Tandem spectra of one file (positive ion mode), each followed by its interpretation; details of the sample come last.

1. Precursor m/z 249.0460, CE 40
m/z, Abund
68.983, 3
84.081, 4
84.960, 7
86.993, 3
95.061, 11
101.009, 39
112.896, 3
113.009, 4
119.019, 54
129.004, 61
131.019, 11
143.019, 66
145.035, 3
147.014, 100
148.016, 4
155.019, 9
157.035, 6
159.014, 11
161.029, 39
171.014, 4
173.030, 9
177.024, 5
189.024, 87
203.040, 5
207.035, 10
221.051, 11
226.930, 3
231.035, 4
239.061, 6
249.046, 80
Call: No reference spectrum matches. No confident formula. Losses from the precursor: CO to 221.051, C2H4O2 to 189.024. Small ions: 95.061 C5H7N2+. Elutes at 44 s.

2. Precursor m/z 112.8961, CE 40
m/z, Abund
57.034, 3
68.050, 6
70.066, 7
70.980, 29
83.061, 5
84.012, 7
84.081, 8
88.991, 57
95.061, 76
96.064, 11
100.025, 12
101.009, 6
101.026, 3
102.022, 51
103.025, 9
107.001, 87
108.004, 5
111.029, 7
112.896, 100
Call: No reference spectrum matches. No confident formula. Elutes at 44 s.

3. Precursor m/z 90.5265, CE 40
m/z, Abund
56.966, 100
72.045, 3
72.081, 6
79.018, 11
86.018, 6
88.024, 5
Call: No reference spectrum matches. No confident formula. The spectrum may be mixed. Elutes at 45 s.

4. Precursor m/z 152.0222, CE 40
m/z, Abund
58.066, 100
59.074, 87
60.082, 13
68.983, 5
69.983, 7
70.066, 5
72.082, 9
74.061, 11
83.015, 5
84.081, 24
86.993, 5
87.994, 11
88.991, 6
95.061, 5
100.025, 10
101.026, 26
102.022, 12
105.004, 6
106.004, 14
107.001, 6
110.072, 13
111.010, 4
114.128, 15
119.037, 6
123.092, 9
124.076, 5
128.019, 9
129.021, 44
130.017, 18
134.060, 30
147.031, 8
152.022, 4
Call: The ion is C4H7KN3O+. Another ion of the same compound would help confirm this. Much of the strong signal is not assigned to this ion. Elutes at 49 s.

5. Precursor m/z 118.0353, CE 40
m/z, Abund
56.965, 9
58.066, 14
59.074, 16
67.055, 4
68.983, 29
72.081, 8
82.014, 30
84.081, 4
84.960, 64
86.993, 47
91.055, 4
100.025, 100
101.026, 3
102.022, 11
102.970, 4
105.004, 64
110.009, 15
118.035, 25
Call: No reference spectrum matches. No confident formula. Losses from the precursor: H2O to 100.025, CH5N to 86.993, 2 H2O to 82.014. Elutes at 40 s.

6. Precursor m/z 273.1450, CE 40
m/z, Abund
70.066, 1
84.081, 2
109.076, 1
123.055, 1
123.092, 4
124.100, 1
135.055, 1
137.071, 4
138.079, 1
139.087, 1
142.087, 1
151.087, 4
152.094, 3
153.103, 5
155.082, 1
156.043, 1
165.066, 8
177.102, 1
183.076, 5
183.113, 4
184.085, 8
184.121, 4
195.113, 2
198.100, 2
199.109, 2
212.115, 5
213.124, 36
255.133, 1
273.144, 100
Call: Tentative composition C12H21N2O5+. Estimated probability 0.58. Elutes at 48 s.
Fragment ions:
273.144: C12H21N2O5+ (precursor)
213.124: C10H17N2O3+
212.115: C10H16N2O3+•
199.109: C9H15N2O3+
195.113: C10H15N2O2+
184.085: C8H12N2O3+•
183.113: C9H15N2O2+
183.076: C8H11N2O3+
153.103: C8H13N2O+
151.087: C8H11N2O+
137.071: C7H9N2O+
123.092: C7H11N2+
84.081: C5H10N+

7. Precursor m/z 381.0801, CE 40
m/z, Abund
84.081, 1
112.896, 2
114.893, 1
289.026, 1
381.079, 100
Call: Reads as inorganic or metal-containing ion. Estimated probability 0.80. Elutes at 44 s.

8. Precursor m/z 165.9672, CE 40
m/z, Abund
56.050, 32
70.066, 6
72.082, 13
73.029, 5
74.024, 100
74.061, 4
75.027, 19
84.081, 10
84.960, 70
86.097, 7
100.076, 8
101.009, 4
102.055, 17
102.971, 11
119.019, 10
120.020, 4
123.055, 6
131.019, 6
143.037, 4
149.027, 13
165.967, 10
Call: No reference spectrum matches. No confident formula. Elutes at 46 s.

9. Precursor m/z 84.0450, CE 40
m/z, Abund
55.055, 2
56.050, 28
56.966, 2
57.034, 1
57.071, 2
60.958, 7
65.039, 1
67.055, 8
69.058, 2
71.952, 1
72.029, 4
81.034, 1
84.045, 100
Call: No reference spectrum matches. No confident formula. Losses from the precursor: CO to 56.050. Small ions: 57.034 C3H5O+, 56.050 C3H6N+. Elutes at 14 s.

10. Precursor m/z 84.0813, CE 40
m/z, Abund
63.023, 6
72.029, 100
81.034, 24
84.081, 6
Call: The ion is C5H10N+. May be an in-source fragment. Much of the strong signal is not assigned to this ion. The spectrum may be mixed. Elutes at 41 s.

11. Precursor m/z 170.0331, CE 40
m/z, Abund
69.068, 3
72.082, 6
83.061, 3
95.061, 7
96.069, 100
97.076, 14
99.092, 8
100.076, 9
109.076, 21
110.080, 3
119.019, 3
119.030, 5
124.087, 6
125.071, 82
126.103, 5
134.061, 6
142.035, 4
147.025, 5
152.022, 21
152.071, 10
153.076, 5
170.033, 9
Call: The ion is C4H9KN3O2+. Another ion of the same compound would help confirm this. Much of the strong signal is not assigned to this ion. Elutes at 47 s.

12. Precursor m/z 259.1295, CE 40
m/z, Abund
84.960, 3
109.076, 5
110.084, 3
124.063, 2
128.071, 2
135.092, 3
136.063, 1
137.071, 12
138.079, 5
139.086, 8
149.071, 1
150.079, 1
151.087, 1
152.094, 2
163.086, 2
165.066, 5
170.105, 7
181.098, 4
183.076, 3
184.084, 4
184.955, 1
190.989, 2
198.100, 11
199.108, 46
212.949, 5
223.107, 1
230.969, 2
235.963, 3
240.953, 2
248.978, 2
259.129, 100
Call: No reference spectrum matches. Ranked ion formulas (unconfirmed): C11H19N2O5+, score 0.88. If right, neutral C11H18N2O5, [M+H]+. Under C11H19N2O5+: main product ions: 199.108 C9H15N2O3+, 183.076 C8H11N2O3+, 181.098 C9H13N2O2+, 165.066 C8H9N2O2+, 163.086 C9H11N2O+, 139.086 C7H11N2O+, 137.071 C7H9N2O+, 135.092 C8H11N2+, 109.076 C6H9N2+. Losses from the precursor: C2H4O2 to 199.108. Elutes at 44 s.

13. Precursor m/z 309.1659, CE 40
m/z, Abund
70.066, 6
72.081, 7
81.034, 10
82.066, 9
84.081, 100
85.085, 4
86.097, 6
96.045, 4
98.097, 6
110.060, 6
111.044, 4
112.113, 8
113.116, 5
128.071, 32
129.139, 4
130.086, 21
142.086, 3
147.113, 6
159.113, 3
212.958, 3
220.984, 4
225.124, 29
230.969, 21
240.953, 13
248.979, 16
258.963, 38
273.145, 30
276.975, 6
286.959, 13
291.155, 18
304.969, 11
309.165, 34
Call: Tentatively fructosyl-lysine, NC(CCCCNCC(=O)C(O)C(O)C(O)CO)C(=O)O (C12H24N2O7, [M+H]+). Class: Carboxylic acids and derivatives. Estimated probability 0.64. Elutes at 39 s.
Possible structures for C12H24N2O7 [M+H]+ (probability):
fructosyl-lysine, NC(CCCCNCC(=O)C(O)C(O)C(O)CO)C(=O)O 64%
other 36%
Fragment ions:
309.165: C12H25N2O7+ (precursor)
291.155: C12H23N2O6+
273.145: C12H21N2O5+
225.124: C11H17N2O3+
147.113: C6H15N2O2+
130.086: C6H12NO2+
129.139: C7H17N2+
128.071: C6H10NO2+
112.113: C7H14N+
110.060: C6H8NO+
98.097: C6H12N+
86.097: C5H12N+
84.081: C5H10N+
82.066: C5H8N+
81.034: C5H5O+
72.081: C4H10N+
70.066: C4H8N+

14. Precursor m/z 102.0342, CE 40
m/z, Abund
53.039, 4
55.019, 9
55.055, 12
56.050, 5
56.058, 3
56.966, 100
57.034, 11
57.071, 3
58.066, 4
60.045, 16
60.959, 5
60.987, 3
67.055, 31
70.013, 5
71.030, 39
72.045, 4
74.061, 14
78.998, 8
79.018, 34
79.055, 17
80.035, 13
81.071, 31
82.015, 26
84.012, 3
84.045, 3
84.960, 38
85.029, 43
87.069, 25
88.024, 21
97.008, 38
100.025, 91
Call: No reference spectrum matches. No confident formula. The spectrum may be mixed. Elutes at 36 s.

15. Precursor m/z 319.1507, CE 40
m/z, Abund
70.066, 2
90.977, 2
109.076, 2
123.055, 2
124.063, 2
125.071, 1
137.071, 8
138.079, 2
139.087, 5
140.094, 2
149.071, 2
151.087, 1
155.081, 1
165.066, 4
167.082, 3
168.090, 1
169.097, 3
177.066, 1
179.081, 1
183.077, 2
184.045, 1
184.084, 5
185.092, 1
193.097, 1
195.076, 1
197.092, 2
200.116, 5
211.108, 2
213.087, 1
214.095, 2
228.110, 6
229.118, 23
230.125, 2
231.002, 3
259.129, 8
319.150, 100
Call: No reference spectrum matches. Ranked ion formulas (unconfirmed): C13H23N2O7+, score 0.89. If right, neutral C13H22N2O7, [M+H]+. Under C13H23N2O7+: fragment formulas: 259.129 C11H19N2O5+, 229.118 C10H17N2O4+, 213.087 C9H13N2O4+, 211.108 C10H15N2O3+, 197.092 C9H13N2O3+, 193.097 C10H13N2O2+, 185.092 C8H13N2O3+, 184.045 C4H10NO7+, 183.077 C8H11N2O3+, 169.097 C8H13N2O2+, 167.082 C8H11N2O2+, 165.066 C8H9N2O2+, 155.081 C7H11N2O2+, 151.087 C8H11N2O+, 149.071 C8H9N2O+, 139.087 C7H11N2O+, 137.071 C7H9N2O+, 125.071 C6H9N2O+, 123.055 C6H7N2O+, 109.076 C6H9N2+, 70.066 C4H8N+. Losses from the precursor: C2H4O2 to 259.129. Elutes at 45 s.

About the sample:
Organism: Mus musculus
MS platform: ABI Sciex 5600 TripleTOF
Preparation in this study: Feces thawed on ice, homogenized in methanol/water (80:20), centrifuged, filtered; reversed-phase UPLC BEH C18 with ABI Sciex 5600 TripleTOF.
Material: Feces
Treatment: ovariectomy plus saline injection
Sample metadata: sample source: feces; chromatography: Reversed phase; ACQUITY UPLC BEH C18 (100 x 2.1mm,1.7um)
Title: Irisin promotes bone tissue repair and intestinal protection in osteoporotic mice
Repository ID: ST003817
